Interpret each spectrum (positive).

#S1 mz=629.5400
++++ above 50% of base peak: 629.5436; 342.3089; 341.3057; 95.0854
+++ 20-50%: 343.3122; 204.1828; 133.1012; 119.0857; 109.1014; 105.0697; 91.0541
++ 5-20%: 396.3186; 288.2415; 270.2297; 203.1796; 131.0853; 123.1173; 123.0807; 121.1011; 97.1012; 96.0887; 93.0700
Small ions: 133.1012 C10H13+, 131.0853 C10H11+, 123.1173 C9H15+, 123.0807 C8H11O+, 121.1011 C9H13+, 119.0857 C9H11+, 109.1014 C8H13+, 105.0697 C8H9+, 97.1012 C7H13+, 95.0854 C7H11+, 93.0700 C7H9+, 91.0541 C7H7+. RT 17.1 min.

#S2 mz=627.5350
++++ above 50% of base peak: 341.3057 [C21H41O3+]
+++ 20-50%: 627.5355 [precursor]; 203.1798 [C15H23+]; 119.0856 [C9H11+]; 95.0854 [C7H11+]
++ 5-20%: 395.3159 [C24H43O4+]; 269.2267 [C20H29+]; 267.2685 [C18H35O+]; 171.1175 [C13H15+]; 147.1172 [C11H15+]; 145.1014 [C11H13+]; 133.1014 [C10H13+]; 131.0859 [C10H11+]; 123.1170 [C9H15+]; 121.1012 [C9H13+]; 117.0701 [C9H9+]; 109.1012 [C8H13+]; 107.0855 [C8H11+]; 105.0699 [C8H9+]; 97.1010 [C7H13+]; 93.0697 [C7H9+]; 91.0541 [C7H7+]
Best ion formula, uncertain: C41H71O4+. RT 17.1 min.

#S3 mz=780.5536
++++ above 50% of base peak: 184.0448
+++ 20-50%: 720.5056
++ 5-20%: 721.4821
Best ion formula, uncertain: C44H79NO8P+. RT 17.2 min.

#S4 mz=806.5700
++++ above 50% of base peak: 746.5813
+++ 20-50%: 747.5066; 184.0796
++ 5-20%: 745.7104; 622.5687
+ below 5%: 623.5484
Best ion formula, uncertain: C46H81NO8P+. A better scan would help confirm this. RT 17.6 min.

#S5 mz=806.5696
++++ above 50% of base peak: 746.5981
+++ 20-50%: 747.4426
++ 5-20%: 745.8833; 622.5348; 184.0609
Best ion formula, uncertain: C46H81NO8P+. A better scan would help confirm this. RT 18.6 min.

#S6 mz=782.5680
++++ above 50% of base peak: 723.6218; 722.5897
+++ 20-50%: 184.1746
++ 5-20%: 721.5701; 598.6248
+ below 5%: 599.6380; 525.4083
Best ion formula, uncertain: C44H81NO8P+. A better scan would help confirm this. Some main peaks are unassigned, so the spectrum may be mixed. RT 18.9 min.

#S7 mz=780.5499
++++ above 50% of base peak: 597.4857; 146.9820 [C2H5NaO4P+]
+++ 20-50%: 721.4810 [C39H71NaO8P+]; 575.5039
++ 5-20%: 696.2216; 595.4807; 411.3417; 308.9115; 138.8463
+ below 5%: 466.9973; 437.7600; 131.8680
Likely formula C42H80NO8P ([M+Na]+, ion C42H80NNaO8P+). Class: Glycerophospholipids. Confidence 0.82. RT 19.0 min.

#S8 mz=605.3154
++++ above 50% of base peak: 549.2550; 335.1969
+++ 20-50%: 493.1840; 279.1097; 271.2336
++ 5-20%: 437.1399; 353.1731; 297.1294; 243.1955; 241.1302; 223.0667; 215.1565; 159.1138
The ion is C33H51O6P2+. A better scan would help confirm this. RT 20.3 min.

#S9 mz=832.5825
++++ above 50% of base peak: 649.5176
+++ 20-50%: 146.9820 [C2H5NaO4P+]
++ 5-20%: 773.5101 [C43H75NaO8P+]; 627.5352; 341.3057 [C21H41O3+]
Tentatively the lipid PC 38:4 (C46H84NO8P, [M+Na]+). Confidence 0.50. RT 20.6 min.

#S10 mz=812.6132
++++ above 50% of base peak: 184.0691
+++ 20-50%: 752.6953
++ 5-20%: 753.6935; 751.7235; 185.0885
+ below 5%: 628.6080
Best ion formula, uncertain: C46H87NO8P+. A better scan would help confirm this. RT 20.9 min.

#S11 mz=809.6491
++++ above 50% of base peak: 184.0736 [C5H15NO4P+]
+++ 20-50%: 626.5206; 146.9820
++ 5-20%: 750.5151; 625.5200; 604.5386
Tentatively the lipid SM 42:4;O2 (C47H89N2O6P, [M+H]+). A better scan would help confirm this. Confidence 0.54. RT 20.9 min.

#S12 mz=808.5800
++++ above 50% of base peak: 749.5092 [C41H75NaO8P+]; 625.5168; 146.9819 [C2H5NaO4P+]
+++ 20-50%: 808.5845 [precursor]; 603.5345
++ 5-20%: 184.0732
Best ion formula, uncertain: C44H84NNaO8P+. Class: Glycerophospholipids. Confidence 0.64. RT 20.9 min.

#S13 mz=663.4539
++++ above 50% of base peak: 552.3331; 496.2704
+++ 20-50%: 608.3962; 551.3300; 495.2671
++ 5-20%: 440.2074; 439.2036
Likely Tris(2,4-di-tert-butylphenyl)phosphate, CC(C)(C)c1ccc(OP(=O)(Oc2ccc(C(C)(C)C)cc2C(C)(C)C)Oc2ccc(C(C)(C)C)cc2C(C)(C)C)c(C(C)(C)C)c1 (C42H63O4P, [M+H]+). RT 21.1 min.

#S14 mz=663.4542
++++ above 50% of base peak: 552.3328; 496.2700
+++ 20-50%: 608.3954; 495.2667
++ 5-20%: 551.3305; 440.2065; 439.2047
Likely Tris(2,4-di-tert-butylphenyl)phosphate, CC(C)(C)c1ccc(OP(=O)(Oc2ccc(C(C)(C)C)cc2C(C)(C)C)Oc2ccc(C(C)(C)C)cc2C(C)(C)C)c(C(C)(C)C)c1 (C42H63O4P, [M+H]+). RT 21.2 min.

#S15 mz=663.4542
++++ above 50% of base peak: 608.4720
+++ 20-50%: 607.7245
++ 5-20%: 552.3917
The ion is C42H64O4P+. A better scan would help confirm this. Some main peaks are unassigned, so the spectrum may be mixed. RT 21.3 min.

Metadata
Organism or sample type: Homo sapiens
Mass spectrometer: LTQ Velos ETD
Study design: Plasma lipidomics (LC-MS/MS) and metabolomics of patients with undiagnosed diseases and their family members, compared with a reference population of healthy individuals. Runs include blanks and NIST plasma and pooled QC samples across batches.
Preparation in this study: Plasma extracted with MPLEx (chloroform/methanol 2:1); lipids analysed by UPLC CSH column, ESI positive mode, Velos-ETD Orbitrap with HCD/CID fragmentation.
Material: blood plasma
Method: LC-MS/MS lipidomics, positive mode
Title: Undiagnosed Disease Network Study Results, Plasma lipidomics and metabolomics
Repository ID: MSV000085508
